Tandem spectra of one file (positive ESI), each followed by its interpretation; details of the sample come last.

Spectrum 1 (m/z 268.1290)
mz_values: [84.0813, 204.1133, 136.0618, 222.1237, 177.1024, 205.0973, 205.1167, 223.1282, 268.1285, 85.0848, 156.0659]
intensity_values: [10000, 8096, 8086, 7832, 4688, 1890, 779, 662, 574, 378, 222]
label: ["C5H10N+", "C11H14N3O+", null, "C11H16N3O2+", "C10H13N2O+", "C11H13N2O2+", null, null, "C12H18N3O4+ precursor", null, null]
Best ion formula, uncertain: C12H18N3O4+. Class: Carboxylic acids and derivatives. RT = 7.3 min Collision energy 30.

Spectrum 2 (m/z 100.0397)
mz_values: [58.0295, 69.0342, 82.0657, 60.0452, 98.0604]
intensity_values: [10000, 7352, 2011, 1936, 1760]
label: ["C2H4NO+", null, null, null, null]
C4H6NO2+; most likely C4H5NO2 as [M+H]+. No structure assigned. The spectrum may be mixed. RT = 7.1 min Collision energy 30.

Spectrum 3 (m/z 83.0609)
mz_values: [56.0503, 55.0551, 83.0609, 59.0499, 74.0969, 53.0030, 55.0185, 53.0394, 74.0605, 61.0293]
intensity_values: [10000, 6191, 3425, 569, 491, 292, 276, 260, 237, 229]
label: ["C3H6N+", null, "C4H7N2+ precursor", null, null, null, null, null, null, null]
Best ion formula, uncertain: C4H7N2+. RT = 7.1 min Collision energy 30.
Ranked candidates for C4H6N2 [M+H]+: Fomepizole, Cc1cn[nH]c1 (9%) | 4-methylimidazole, Cc1cnc[nH]1 (7%) | 1-Methylimidazole, Cn1ccnc1 (5%) | 2-Methylimidazole, Cc1ncc[nH]1 (4%) | something else (75%)

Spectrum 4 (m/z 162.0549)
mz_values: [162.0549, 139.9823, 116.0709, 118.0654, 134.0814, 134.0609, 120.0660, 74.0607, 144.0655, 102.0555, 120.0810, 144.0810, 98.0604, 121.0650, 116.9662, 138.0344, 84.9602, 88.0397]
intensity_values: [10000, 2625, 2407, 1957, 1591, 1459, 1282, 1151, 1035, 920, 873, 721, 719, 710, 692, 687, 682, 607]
C9H8NO2+; most likely C9H7NO2 as [M+H]+. No structure assigned. The spectrum may be mixed. RT = 7.1 min Collision energy 30.

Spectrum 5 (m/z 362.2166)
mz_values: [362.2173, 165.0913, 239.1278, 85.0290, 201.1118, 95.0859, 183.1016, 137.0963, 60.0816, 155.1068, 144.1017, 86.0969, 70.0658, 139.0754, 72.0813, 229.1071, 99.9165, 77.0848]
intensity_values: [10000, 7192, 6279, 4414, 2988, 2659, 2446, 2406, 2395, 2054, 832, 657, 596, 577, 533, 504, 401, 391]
label: ["C17H32NO7+ precursor", "C10H13O2+", null, "C4H5O2+", "C10H17O4+", "C7H11+", "C10H15O3+", "C9H13O+", "C3H10N+", "C9H15O2+", "C7H14NO2+", "C5H12N+", "C4H8N+", "C8H11O2+", "C4H10N+", "C11H17O5+", null, null]
Likely the lipid CAR 10:1;O3 (C17H31NO7, [M+H]+). RT = 7.2 min Collision energy 30.

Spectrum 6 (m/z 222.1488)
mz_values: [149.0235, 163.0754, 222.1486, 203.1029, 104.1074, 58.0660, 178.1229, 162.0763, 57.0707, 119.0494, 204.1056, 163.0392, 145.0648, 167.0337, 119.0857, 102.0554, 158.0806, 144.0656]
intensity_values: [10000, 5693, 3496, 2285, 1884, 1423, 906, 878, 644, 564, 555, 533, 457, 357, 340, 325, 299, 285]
Best ion formula, uncertain: C13H20NO2+. RT = 7.1 min Collision energy 30.

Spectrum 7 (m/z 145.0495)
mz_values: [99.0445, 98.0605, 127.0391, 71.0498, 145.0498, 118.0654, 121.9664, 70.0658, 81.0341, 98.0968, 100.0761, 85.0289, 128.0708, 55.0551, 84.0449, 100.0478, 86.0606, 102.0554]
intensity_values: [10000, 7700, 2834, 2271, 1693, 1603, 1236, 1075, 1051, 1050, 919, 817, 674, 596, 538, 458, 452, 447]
Losses from the precursor: H2O to 127.0391, CH2O2 to 99.0445, CH2O2 + H2O to 81.0341, C2H2O3 to 71.0498. Fragments with one fitting formula: 127.0391 C6H7O3+, 99.0445 C5H7O2+, 85.0289 C4H5O2+, 84.0449 C4H6NO+, 81.0341 C5H5O+, 71.0498 C4H7O+. No confident formula. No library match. RT = 7.2 min Collision energy 30.

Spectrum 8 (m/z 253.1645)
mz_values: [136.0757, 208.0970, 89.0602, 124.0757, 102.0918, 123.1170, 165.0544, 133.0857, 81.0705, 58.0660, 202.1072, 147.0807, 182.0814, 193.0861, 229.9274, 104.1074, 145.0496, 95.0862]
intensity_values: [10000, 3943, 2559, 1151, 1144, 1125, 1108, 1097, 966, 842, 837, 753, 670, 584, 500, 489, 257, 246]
Ion formula C11H25O6+; adduct and structure open. A better scan would help confirm this. Some main peaks are unassigned, so the spectrum may be mixed. The spectrum may be mixed. RT = 7.2 min Collision energy 30.

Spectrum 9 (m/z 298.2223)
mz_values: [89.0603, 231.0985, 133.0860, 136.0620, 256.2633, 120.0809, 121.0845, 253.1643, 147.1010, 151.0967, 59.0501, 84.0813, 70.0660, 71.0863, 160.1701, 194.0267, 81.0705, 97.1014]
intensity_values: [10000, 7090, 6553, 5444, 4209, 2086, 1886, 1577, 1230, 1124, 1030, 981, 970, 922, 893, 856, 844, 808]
label: ["C4H9O2+", null, "C6H13O3+", null, null, null, null, "C11H25O6+", "C7H15O3+", "C6H15O4+", "C3H7O+", null, null, "C5H11+", "C9H22NO+", null, "C6H9+", "C7H13+"]
Best ion formula, uncertain: C13H32NO6+. RT = 7.2 min Collision energy 30.

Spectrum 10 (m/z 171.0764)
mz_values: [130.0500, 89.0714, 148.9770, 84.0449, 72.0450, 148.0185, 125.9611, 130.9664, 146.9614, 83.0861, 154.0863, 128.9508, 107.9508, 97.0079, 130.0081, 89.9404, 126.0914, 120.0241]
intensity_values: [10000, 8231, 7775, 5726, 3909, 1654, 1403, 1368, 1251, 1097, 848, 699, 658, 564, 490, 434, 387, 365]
label: ["C5H8NO3+", "C3H9N2O+", null, "C4H6NO+", "C3H6NO+", null, null, null, null, "C6H11+", null, null, null, null, null, null, null, null]
[M+H-H2O]+ of C7H12N2O4; best candidate, uncertain: Aceglutamide, CC(=O)NC(CCC(N)=O)C(=O)O. The spectrum may be mixed. RT = 7.2 min Collision energy 30.
Ranked candidates for C7H12N2O4 [M+H-H2O]+: Aceglutamide, CC(=O)NC(CCC(N)=O)C(=O)O (55%) | something else (45%)

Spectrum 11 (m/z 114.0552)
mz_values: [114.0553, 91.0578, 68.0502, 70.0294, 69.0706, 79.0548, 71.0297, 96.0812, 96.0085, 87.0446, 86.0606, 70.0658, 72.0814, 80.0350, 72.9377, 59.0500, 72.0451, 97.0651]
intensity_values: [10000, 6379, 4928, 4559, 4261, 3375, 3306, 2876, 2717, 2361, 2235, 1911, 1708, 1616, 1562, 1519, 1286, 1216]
C5H8NO2+; most likely C5H7NO2 as [M+H]+. No structure assigned. The spectrum may be mixed. RT = 7.1 min Collision energy 30.

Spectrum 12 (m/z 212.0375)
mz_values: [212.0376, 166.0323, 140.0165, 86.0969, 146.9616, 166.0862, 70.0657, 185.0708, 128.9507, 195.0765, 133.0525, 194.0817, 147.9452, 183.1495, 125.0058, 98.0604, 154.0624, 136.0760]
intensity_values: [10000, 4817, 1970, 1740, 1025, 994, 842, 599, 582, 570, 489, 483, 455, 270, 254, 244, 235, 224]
Losses from the precursor: CH2O2 to 166.0323. Fragments with one fitting formula: 98.0604 C5H8NO+, 70.0657 C4H8N+. Commonly read as 70.0657 (proline immonium), though other structures fit. No confident formula. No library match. RT = 7.3 min Collision energy 30.

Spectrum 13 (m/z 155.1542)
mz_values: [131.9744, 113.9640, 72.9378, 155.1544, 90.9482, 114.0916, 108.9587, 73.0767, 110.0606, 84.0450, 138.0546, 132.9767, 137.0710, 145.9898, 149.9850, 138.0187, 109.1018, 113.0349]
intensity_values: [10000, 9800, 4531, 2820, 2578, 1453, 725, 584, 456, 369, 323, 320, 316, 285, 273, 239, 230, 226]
Fragments with one fitting formula: 73.0767 C3H9N2+. No confident formula. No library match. The spectrum may be mixed. RT = 7.1 min Collision energy 30.

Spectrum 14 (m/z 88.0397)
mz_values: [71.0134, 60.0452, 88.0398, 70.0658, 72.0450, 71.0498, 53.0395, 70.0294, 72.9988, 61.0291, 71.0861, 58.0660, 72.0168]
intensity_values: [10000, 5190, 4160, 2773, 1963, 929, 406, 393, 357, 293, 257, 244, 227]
Losses from the precursor: NH3 to 71.0134, CO to 60.0452. Fragments with one fitting formula: 72.0450 C3H6NO+, 71.0134 C3H3O2+. No confident formula. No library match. The spectrum may be mixed. RT = 7.2 min Collision energy 30.

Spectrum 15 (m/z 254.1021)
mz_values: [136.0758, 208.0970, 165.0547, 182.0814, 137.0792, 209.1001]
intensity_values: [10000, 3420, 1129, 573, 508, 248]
label: ["C8H10NO+ tyrosine immonium", "C11H14NO3+", "C9H9O3+", "C9H12NO3+", null, null]
Likely N-Lactoyl-tyrosine (N-Lac-Tyr), CC(O)C(=O)NC(Cc1ccc(O)cc1)C(=O)O (C12H15NO5, [M+H]+). Class: Carboxylic acids and derivatives. RT = 7.2 min Collision energy 30.
Ranked candidates for C12H15NO5 [M+H]+: N-Lactoyl-tyrosine (N-Lac-Tyr), CC(O)C(=O)NC(Cc1ccc(O)cc1)C(=O)O (90%) | something else (10%)

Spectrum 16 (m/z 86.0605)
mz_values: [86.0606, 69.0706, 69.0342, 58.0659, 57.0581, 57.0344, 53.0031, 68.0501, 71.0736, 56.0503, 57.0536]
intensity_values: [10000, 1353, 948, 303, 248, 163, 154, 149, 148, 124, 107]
Losses from the precursor: NH3 to 69.0342. Fragments with one fitting formula: 69.0342 C4H5O+, 68.0501 C4H6N+. No confident formula. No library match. The spectrum may be mixed. RT = 7.1 min Collision energy 30.

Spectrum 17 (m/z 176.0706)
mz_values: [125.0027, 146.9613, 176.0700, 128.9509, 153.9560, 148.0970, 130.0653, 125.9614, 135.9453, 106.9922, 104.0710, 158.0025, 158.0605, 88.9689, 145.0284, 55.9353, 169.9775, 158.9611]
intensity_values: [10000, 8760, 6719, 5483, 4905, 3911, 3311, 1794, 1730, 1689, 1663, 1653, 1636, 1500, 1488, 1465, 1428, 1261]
Best ion formula, uncertain: C10H10NO2+. This spectrum alone may not be enough to confirm it. Some main peaks are unassigned, so the spectrum may be mixed. RT = 7.3 min Collision energy 30.

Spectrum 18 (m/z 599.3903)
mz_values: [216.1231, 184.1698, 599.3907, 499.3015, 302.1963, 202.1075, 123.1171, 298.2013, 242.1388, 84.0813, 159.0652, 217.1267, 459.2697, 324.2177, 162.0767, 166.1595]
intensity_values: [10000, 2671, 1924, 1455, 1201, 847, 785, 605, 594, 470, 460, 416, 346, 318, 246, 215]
Fragments with one fitting formula: 123.1171 C9H15+. Tentative formulas, best first: C31H55N2O9+, score 0.41. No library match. RT = 7.3 min Collision energy 30.

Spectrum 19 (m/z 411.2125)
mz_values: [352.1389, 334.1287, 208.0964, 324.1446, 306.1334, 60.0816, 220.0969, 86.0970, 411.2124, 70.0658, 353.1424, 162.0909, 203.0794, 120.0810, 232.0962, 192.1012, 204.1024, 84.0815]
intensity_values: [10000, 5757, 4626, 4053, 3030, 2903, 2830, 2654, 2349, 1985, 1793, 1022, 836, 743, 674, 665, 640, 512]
Losses from the precursor: C3H9N to 352.1389. Fragments with one fitting formula: 120.0810 C8H10N+, 86.0970 C5H12N+, 84.0815 C5H10N+, 70.0658 C4H8N+. Commonly read as 86.0970 (leucine or isoleucine immonium), 70.0658 (proline immonium), though other structures fit. Tentative formulas, best first: C20H31N2O7+, score 0.33. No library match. RT = 7.2 min Collision energy 30.

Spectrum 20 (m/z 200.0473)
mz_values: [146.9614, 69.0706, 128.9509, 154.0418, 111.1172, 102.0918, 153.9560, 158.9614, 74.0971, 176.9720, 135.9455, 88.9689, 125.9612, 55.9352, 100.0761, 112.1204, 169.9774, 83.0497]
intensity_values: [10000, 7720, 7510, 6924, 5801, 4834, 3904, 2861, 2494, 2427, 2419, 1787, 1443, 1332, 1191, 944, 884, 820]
C9H11ClNO2+; most likely C9H10ClNO2 as [M+H]+. No structure assigned. Some main peaks are unassigned, so the spectrum may be mixed. The spectrum may be mixed. RT = 7.2 min Collision energy 30.

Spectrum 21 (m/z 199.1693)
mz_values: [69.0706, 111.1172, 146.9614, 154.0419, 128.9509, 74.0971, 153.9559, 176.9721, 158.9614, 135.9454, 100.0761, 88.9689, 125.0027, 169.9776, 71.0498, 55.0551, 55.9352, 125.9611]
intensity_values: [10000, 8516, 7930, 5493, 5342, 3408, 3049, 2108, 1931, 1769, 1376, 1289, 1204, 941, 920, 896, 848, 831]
Ion formula C12H23O2+; adduct and structure open. Some main peaks are unassigned, so the spectrum may be mixed. RT = 7.1 min Collision energy 30.

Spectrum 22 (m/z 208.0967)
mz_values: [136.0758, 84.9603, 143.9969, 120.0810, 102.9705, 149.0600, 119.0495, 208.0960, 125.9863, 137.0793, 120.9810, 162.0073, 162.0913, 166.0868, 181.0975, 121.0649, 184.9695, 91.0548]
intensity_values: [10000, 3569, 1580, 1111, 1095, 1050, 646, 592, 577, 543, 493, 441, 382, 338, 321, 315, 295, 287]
label: ["C8H10NO+", null, null, "C8H10N+", null, "C9H9O2+", "C8H7O+", "C11H14NO3+ precursor", null, null, null, null, null, null, null, null, null, null]
[M+H]+ of C11H13NO3; best candidate, uncertain: N-acetylphenylalanine, CC(=O)NC(Cc1ccccc1)C(=O)O. This spectrum alone may not be enough to confirm it. RT = 7.2 min Collision energy 30.
Ranked candidates for C11H13NO3 [M+H]+: N-acetylphenylalanine, CC(=O)NC(Cc1ccccc1)C(=O)O (65%) | something else (35%)

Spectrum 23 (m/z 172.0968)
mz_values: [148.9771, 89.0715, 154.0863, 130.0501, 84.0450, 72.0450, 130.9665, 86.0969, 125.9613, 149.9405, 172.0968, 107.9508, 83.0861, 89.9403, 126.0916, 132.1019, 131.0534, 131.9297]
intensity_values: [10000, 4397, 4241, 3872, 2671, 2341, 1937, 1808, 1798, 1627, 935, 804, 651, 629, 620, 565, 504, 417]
Ion formula C8H14NO3+; adduct and structure open. A better scan would help confirm this. The spectrum may be mixed. RT = 7.2 min Collision energy 30.

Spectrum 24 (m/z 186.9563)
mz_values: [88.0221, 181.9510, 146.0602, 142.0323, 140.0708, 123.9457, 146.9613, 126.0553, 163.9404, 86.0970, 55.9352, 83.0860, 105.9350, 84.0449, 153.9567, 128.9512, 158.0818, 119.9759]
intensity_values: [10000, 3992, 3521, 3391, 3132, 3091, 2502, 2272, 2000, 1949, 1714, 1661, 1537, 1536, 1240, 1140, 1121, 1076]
Reads as iron adduct ion (FeC4H5NO4+). A better scan would help confirm this. The spectrum may be mixed. RT = 7.1 min Collision energy 30.

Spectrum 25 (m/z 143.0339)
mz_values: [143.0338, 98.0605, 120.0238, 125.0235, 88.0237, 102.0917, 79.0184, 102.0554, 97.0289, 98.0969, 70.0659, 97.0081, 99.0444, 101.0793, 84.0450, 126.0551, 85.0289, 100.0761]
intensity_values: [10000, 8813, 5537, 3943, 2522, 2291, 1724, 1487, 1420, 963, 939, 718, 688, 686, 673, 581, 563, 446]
Losses from the precursor: H2O to 125.0235. Fragments with one fitting formula: 125.0235 C6H5O3+, 99.0444 C5H7O2+, 97.0289 C5H5O2+, 85.0289 C4H5O2+, 79.0184 C5H3O+. No confident formula. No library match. The spectrum may be mixed. RT = 7.1 min Collision energy 30.

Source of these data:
Species: Mus musculus
Instrument: Thermo Q Exactive Orbitrap
Sample metadata: treatment: sham surgery; time: day 21 after surgery; method: positive mode; strain: C57BL/6; material: kidney; chromatography: Reversed phase; ACQUITY UPLC® HSS T3 column
Project: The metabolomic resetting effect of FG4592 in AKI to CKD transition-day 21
